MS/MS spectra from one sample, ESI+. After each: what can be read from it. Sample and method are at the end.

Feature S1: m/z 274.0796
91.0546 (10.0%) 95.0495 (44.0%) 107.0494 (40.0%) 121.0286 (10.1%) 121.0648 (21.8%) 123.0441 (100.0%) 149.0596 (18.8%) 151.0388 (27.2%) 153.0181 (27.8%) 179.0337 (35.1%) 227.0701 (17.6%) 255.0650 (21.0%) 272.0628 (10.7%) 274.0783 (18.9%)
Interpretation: Best ion formula, uncertain: C15H13O5+. The selected precursor is its M+1 isotope peak. RT 155 s.

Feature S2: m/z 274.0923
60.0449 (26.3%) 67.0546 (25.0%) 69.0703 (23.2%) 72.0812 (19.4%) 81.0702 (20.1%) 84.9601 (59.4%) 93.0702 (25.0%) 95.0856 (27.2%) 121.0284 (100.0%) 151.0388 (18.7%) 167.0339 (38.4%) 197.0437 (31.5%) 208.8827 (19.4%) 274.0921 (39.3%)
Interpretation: Tentatively 5-N-Acetyl-2-deoxy-2,3-didehydro-neuraminic acid, CC(=O)NC1C(O)C=C(C(=O)O)OC1C(O)C(O)CO or a related isomer (C11H17NO8, [M+H-H2O]+). RT 395 s.
Possible structures for C11H17NO8 [M+H-H2O]+ (probability): 5-N-Acetyl-2-deoxy-2,3-didehydro-neuraminic acid, CC(=O)NC1C(O)C=C(C(=O)O)OC1C(O)C(O)CO, p=0.48 | CC(=O)NC1C2CC(O)(OC1C(O)C(O)CO)C(=O)O2, p=0.06 | not listed, p=0.46
Peak formulas, by exact mass: 60.0449: C2H6NO+ | 67.0546: C5H7+ | 69.0703: C5H9+ | 72.0812: C4H10N+ | 81.0702: C6H9+ | 93.0702: C7H9+ | 95.0856: C7H11+ | 121.0284: C7H5O2+ | 151.0388: C8H7O3+ | 167.0339: C8H7O4+ | 274.0921: C11H16NO7+ (precursor)

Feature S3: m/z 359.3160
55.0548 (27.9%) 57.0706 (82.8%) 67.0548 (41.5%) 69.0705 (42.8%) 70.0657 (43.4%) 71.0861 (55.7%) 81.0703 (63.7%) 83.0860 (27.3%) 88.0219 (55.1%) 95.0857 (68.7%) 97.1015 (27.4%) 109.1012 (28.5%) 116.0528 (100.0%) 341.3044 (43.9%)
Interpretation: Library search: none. No confident formula. Small ions: 109.1012 C8H13+, 97.1015 C7H13+, 95.0857 C7H11+, 83.0860 C6H11+, 81.0703 C6H9+, 71.0861 C5H11+, 70.0657 C4H8N+, 69.0705 C5H9+, 67.0548 C5H7+, 57.0706 C4H9+, 55.0548 C4H7+. Often a marker: 70.0657 (proline immonium); isomers are possible. RT 358 s.

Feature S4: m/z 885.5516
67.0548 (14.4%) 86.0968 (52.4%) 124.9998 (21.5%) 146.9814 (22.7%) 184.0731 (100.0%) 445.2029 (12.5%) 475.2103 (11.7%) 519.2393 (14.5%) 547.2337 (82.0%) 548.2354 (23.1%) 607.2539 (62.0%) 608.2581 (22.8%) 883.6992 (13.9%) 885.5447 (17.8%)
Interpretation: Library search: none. No confident formula. Small ions: 86.0968 C5H12N+, 67.0548 C5H7+. RT 272 s.

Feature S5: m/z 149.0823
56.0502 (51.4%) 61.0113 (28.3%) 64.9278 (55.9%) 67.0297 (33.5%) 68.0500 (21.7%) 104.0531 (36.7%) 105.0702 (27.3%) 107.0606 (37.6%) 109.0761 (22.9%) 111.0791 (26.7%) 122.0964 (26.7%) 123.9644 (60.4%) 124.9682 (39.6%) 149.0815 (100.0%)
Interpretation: Best ion formula, uncertain: C7H9N4+. RT 317 s.

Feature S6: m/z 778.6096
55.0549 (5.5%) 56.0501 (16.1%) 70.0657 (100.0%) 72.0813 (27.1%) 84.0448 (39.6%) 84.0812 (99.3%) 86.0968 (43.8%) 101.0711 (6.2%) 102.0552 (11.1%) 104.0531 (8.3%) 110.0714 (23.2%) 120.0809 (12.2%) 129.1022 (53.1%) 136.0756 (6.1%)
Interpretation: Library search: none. No confident formula. Small ions: 120.0809 C8H10N+, 110.0714 C5H8N3+, 102.0552 C4H8NO2+, 101.0711 C4H9N2O+, 86.0968 C5H12N+, 84.0812 C5H10N+, 84.0448 C4H6NO+, 72.0813 C4H10N+, 70.0657 C4H8N+, 56.0501 C3H6N+, 55.0549 C4H7+. Often a marker: 110.0714 (histidine immonium), 86.0968 (leucine or isoleucine immonium), 84.0812 (lysine or pipecolate immonium); isomers are possible. RT 372 s.

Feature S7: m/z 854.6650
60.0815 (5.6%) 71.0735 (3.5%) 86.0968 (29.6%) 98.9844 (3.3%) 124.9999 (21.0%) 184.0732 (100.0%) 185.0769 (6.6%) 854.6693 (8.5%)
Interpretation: Best ion formula, uncertain: C49H93NO8P+. RT 257 s.
Peak formulas, by exact mass: 60.0815: C3H10N+ | 86.0968: C5H12N+ | 124.9999: C2H6O4P+ | 184.0732: C5H15NO4P+ | 854.6693: C49H93NO8P+ (precursor)

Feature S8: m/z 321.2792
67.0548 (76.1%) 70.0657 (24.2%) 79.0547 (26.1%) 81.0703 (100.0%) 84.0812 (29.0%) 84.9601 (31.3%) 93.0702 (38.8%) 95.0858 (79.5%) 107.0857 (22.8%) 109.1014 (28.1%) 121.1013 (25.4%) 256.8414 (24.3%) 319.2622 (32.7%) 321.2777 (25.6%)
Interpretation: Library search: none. No confident formula. Small ions: 121.1013 C9H13+, 109.1014 C8H13+, 107.0857 C8H11+, 95.0858 C7H11+, 93.0702 C7H9+, 84.0812 C5H10N+, 81.0703 C6H9+, 79.0547 C6H7+, 70.0657 C4H8N+, 67.0548 C5H7+. Often a marker: 84.0812 (lysine or pipecolate immonium), 70.0657 (proline immonium); isomers are possible. RT 374 s.

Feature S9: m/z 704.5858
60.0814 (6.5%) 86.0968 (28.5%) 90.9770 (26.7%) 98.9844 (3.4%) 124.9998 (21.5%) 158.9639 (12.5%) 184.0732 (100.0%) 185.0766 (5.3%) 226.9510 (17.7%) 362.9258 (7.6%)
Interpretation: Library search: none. No confident formula. Small ions: 86.0968 C5H12N+, 60.0814 C3H10N+. RT 338 s.

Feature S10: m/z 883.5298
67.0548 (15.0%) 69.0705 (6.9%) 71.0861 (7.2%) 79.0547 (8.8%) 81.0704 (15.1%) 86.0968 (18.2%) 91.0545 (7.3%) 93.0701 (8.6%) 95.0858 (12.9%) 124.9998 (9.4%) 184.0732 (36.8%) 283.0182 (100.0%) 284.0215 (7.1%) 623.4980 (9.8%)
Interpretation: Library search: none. No confident formula. Small ions: 95.0858 C7H11+, 93.0701 C7H9+, 91.0545 C7H7+, 86.0968 C5H12N+, 81.0704 C6H9+, 79.0547 C6H7+, 71.0861 C5H11+, 69.0705 C5H9+, 67.0548 C5H7+. RT 332 s.

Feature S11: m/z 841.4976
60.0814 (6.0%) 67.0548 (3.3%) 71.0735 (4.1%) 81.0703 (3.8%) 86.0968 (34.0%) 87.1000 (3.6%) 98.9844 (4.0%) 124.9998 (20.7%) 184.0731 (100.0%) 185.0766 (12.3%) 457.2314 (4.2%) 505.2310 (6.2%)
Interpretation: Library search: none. No confident formula. Small ions: 86.0968 C5H12N+, 60.0814 C3H10N+. RT 293 s.

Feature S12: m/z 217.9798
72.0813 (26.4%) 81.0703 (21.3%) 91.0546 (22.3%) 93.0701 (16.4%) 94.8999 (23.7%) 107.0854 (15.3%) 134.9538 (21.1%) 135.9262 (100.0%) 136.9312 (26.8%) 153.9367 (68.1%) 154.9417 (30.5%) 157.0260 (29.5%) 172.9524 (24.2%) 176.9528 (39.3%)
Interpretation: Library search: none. No confident formula. RT 353 s.

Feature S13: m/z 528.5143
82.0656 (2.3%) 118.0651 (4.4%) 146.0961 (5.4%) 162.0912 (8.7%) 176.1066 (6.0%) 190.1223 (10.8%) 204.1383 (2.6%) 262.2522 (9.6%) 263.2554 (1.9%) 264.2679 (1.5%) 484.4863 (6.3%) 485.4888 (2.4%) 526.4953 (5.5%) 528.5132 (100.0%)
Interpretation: Tentatively the lipid Cer 36:2;O2 (C36H69NO3, [M+H-2H2O]+). Another ion of the same compound would help confirm this. RT 246 s.
Peak formulas, by exact mass: 82.0656: C5H8N+ | 118.0651: C8H8N+ | 146.0961: C10H12N+ | 162.0912: C10H12NO+ | 176.1066: C11H14NO+ | 190.1223: C12H16NO+ | 204.1383: C13H18NO+ | 262.2522: C18H32N+ | 264.2679: C18H34N+ | 484.4863: C34H62N+ (C2H4O lost) | 528.5132: C36H66NO+ (precursor)

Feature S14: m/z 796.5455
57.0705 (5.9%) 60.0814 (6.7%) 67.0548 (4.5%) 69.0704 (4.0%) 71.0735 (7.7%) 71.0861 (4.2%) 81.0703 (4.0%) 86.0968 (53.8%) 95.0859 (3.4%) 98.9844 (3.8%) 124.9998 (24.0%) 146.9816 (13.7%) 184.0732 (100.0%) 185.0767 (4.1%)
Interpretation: Likely formula C44H78NO9P ([M+H]+, ion C44H79NO9P+). RT 207 s.
Peak formulas, by exact mass: 57.0705: C4H9+ | 60.0814: C3H10N+ | 67.0548: C5H7+ | 69.0704: C5H9+ | 71.0861: C5H11+ | 86.0968: C5H12N+ | 124.9998: C2H6O4P+ | 184.0732: C5H15NO4P+

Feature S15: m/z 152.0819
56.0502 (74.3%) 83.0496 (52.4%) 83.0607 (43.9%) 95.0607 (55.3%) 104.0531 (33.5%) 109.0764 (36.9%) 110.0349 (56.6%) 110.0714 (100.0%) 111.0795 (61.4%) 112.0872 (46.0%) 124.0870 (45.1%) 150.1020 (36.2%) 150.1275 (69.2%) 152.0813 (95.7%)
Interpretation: Best ion formula, uncertain: C7H10N3O+. RT 309 s.
Peak formulas, by exact mass: 56.0502: C3H6N+ (C4H4N2O lost) | 83.0496: C5H7O+ (C2H3N3 lost) | 83.0607: C4H7N2+ (C3H3NO lost) | 95.0607: C5H7N2+ (C2H3NO lost) | 109.0764: C6H9N2+ (HNCO lost) | 110.0349: C4H4N3O+ (C3H6 lost) | 110.0714: C5H8N3+ (C2H2O lost) | 124.0870: C6H10N3+ (CO lost) | 152.0813: C7H10N3O+ (precursor)

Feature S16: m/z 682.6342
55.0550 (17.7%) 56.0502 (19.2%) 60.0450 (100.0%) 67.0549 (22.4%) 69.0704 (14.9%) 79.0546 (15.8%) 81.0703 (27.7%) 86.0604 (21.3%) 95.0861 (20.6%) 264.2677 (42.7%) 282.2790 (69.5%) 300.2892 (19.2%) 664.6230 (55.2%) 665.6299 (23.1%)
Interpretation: Tentatively the lipid Cer 42:1;O4 (C42H83NO5, [M+H]+). RT 251 s.
Peak formulas, by exact mass: 55.0550: C4H7+ | 56.0502: C3H6N+ | 60.0450: C2H6NO+ | 67.0549: C5H7+ | 69.0704: C5H9+ | 79.0546: C6H7+ | 81.0703: C6H9+ | 86.0604: C4H8NO+ | 95.0861: C7H11+ | 282.2790: C18H36NO+ | 300.2892: C18H38NO2+ | 664.6230: C42H82NO4+ (H2O lost)

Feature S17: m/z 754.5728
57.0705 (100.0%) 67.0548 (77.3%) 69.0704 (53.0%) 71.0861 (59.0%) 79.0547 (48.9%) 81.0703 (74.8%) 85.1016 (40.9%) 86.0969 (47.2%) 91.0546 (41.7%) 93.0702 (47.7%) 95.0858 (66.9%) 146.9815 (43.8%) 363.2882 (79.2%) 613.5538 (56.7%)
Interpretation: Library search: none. No confident formula. Neutral losses: C2H8NO4P to 613.5538. Small ions: 95.0858 C7H11+, 93.0702 C7H9+, 91.0546 C7H7+, 86.0969 C5H12N+, 85.1016 C6H13+, 81.0703 C6H9+, 79.0547 C6H7+, 71.0861 C5H11+, 69.0704 C5H9+, 67.0548 C5H7+, 57.0705 C4H9+. Often a marker: 91.0546 (benzyl or tropylium); isomers are possible. RT 268 s.

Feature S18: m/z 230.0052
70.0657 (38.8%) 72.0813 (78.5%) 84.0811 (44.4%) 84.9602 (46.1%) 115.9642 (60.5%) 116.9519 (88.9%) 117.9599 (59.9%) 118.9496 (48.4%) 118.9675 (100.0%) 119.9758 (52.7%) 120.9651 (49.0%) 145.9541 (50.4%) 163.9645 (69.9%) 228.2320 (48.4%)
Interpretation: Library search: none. No confident formula. RT 354 s.

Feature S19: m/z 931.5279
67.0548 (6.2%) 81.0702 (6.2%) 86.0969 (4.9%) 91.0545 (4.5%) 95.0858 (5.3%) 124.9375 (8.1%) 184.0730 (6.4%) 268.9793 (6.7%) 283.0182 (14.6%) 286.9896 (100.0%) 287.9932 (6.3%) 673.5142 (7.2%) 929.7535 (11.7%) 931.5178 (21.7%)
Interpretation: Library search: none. No confident formula. Small ions: 95.0858 C7H11+, 81.0702 C6H9+, 67.0548 C5H7+. RT 329 s.

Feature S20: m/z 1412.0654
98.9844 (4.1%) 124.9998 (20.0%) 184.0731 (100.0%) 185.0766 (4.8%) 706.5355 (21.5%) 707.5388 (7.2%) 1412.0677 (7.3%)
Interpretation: Best ion formula, uncertain: C76H153N2O16P2+. RT 231 s.
Peak formulas, by exact mass: 98.9844: H4O4P+ | 124.9998: C2H6O4P+ | 184.0731: C5H15NO4P+ | 1412.0677: C76H153N2O16P2+ (precursor)

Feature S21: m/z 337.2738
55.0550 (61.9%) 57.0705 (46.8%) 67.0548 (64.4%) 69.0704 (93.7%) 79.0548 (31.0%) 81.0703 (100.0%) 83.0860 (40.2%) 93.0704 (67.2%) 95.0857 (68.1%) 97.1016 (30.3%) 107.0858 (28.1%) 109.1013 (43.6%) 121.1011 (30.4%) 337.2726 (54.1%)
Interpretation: Likely the lipid MG 18:2 (C21H38O4, [M+H-H2O]+). RT 407 s.
Peak formulas, by exact mass: 55.0550: C4H7+ | 57.0705: C4H9+ | 67.0548: C5H7+ | 69.0704: C5H9+ | 79.0548: C6H7+ | 81.0703: C6H9+ | 83.0860: C6H11+ | 93.0704: C7H9+ | 95.0857: C7H11+ | 97.1016: C7H13+ | 107.0858: C8H11+ | 109.1013: C8H13+ | 121.1011: C9H13+ | 337.2726: C21H37O3+ (precursor)

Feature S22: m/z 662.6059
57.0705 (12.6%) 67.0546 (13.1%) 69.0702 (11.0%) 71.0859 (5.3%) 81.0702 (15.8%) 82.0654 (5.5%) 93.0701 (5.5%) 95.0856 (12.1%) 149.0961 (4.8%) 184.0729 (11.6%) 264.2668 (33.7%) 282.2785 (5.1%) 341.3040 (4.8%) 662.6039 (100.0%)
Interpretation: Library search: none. No confident formula. Small ions: 95.0856 C7H11+, 93.0701 C7H9+, 82.0654 C5H8N+, 81.0702 C6H9+, 71.0859 C5H11+, 69.0702 C5H9+, 67.0546 C5H7+, 57.0705 C4H9+. RT 285 s.

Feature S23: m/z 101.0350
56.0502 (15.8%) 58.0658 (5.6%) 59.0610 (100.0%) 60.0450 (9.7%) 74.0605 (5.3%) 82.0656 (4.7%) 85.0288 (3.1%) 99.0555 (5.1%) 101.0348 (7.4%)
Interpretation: Likely formula C3H4N2O2 ([M+H]+, ion C3H5N2O2+). Much of the strong signal is not assigned to this ion. RT 322 s.

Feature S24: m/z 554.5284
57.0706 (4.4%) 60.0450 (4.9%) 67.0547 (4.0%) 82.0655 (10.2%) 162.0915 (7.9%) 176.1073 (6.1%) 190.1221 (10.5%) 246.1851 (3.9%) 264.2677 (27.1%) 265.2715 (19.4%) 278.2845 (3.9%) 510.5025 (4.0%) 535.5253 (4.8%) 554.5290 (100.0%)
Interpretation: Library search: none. No confident formula. Small ions: 82.0655 C5H8N+, 67.0547 C5H7+, 60.0450 C2H6NO+, 57.0706 C4H9+. RT 250 s.

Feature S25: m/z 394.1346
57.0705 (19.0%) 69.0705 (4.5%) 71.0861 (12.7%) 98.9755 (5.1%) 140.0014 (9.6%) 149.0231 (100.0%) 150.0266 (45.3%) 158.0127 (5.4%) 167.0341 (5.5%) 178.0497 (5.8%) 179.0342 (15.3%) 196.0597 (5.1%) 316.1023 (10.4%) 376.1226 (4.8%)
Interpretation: Likely formula C15H23NO11 ([M+H]+, ion C15H24NO11+). RT 445 s.
Possible structures for C15H23NO11 [M+H]+ (probability): CC(=O)NC1C(O)CC(O)(C(=O)O)OC1C(OC(C)=O)C(O)COC(C)=O, p=0.10 | CC(=O)NC(C(O)CC(=O)C(=O)O)C(O)C(OC(C)=O)C(O)COC(C)=O, p=0.04 | CC(=O)NC1C(O)CC(O)(C(=O)O)OC1C(O)C(COC(C)=O)OC(C)=O, p=0.04 | not listed, p=0.82
Peak formulas, by exact mass: 57.0705: C4H9+ | 69.0705: C5H9+ | 71.0861: C5H11+ | 149.0231: C8H5O3+ | 167.0341: C8H7O4+ | 178.0497: C9H8NO3+ | 179.0342: C9H7O4+ | 316.1023: C13H18NO8+ (C2H6O3 lost) | 376.1226: C15H22NO10+ (H2O lost)

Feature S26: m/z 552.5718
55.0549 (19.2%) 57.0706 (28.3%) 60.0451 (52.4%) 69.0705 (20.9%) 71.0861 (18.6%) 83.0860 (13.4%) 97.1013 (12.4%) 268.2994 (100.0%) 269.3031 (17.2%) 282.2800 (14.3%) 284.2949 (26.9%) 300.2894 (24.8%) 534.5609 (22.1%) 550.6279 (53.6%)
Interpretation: Likely formula C36H73NO2 ([M+H]+, ion C36H74NO2+). RT 289 s.
Possible structures for C36H73NO2 [M+H]+ (probability): N-(12-hydroxyoctadecyl)octadecanamide, CCCCCCCCCCCCCCCCCC(=O)NCCCCCCCCCCCC(O)CCCCCC, p=0.06 | N-[(2S,3R)-3-hydroxyoctadecan-2-yl]octadecanamide, CCCCCCCCCCCCCCCCCC(=O)NC(C)C(O)CCCCCCCCCCCCCCC, p=0.05 | N-(1-hydroxyoctadecan-2-yl)octadecanamide, CCCCCCCCCCCCCCCCCC(=O)NC(CO)CCCCCCCCCCCCCCCC, p=0.04 | not listed, p=0.85
Peak formulas, by exact mass: 55.0549: C4H7+ | 57.0706: C4H9+ | 60.0451: C2H6NO+ | 69.0705: C5H9+ | 71.0861: C5H11+ | 83.0860: C6H11+ | 97.1013: C7H13+ | 268.2994: C18H38N+ | 282.2800: C18H36NO+ | 284.2949: C18H38NO+ | 300.2894: C18H38NO2+ | 534.5609: C36H72NO+ (H2O lost)

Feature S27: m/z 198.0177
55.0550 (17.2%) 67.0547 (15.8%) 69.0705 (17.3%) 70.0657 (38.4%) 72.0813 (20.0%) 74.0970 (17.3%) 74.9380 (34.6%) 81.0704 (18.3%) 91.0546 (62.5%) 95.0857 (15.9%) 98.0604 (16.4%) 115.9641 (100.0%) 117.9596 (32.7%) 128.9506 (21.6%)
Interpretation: Likely inorganic or metal-containing ion. This scan alone may not settle the call. RT 346 s.

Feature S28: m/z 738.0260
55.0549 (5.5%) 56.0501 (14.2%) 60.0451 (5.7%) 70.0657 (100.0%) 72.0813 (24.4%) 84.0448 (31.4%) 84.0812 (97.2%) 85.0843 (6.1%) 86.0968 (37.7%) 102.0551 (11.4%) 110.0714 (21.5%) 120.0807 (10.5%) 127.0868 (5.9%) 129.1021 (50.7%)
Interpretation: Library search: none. No confident formula. Small ions: 127.0868 C6H11N2O+, 120.0807 C8H10N+, 110.0714 C5H8N3+, 102.0551 C4H8NO2+, 86.0968 C5H12N+, 84.0812 C5H10N+, 84.0448 C4H6NO+, 72.0813 C4H10N+, 70.0657 C4H8N+, 60.0451 C2H6NO+, 56.0501 C3H6N+, 55.0549 C4H7+. Often a marker: 110.0714 (histidine immonium), 86.0968 (leucine or isoleucine immonium), 84.0812 (lysine or pipecolate immonium); isomers are possible. RT 370 s.

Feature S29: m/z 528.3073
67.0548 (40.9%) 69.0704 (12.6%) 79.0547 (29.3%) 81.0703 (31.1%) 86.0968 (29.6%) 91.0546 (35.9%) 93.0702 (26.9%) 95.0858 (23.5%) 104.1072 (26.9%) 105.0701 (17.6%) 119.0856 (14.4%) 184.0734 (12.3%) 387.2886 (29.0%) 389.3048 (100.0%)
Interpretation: Best ion formula, uncertain: C27H47NO7P+. This scan alone may not settle the call. RT 177 s.
Peak formulas, by exact mass: 67.0548: C5H7+ | 69.0704: C5H9+ | 79.0547: C6H7+ | 81.0703: C6H9+ | 86.0968: C5H12N+ | 91.0546: C7H7+ | 93.0702: C7H9+ | 95.0858: C7H11+ | 104.1072: C5H14NO+ | 105.0701: C8H9+ | 119.0856: C9H11+ | 184.0734: C5H15NO4P+ | 387.2886: C25H39O3+ | 389.3048: C25H41O3+

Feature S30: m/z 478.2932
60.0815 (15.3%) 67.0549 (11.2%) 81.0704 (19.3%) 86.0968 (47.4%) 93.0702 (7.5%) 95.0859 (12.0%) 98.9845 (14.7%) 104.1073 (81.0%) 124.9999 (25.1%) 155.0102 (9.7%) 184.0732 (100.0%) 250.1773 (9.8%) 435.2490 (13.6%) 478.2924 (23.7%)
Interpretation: The ion is C23H45NO7P+. This scan alone may not settle the call. RT 167 s.
Peak formulas, by exact mass: 60.0815: C3H10N+ | 67.0549: C5H7+ | 81.0704: C6H9+ | 86.0968: C5H12N+ | 93.0702: C7H9+ | 95.0859: C7H11+ | 98.9845: H4O4P+ | 104.1073: C5H14NO+ | 124.9999: C2H6O4P+ | 155.0102: C3H8O5P+ | 184.0732: C5H15NO4P+ | 478.2924: C23H45NO7P+ (precursor)

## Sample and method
Organism: Mus musculus
Mass spectrometer: Q Exactive Plus
Preparation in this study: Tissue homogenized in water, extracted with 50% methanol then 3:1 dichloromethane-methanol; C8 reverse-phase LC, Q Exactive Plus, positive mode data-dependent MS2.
Sample: intestine segment position: B; material: large intestine tissue; treatment: vehicle; time: 10 days of treatment; health: acute Chagas disease (T. cruzi infected)
Study: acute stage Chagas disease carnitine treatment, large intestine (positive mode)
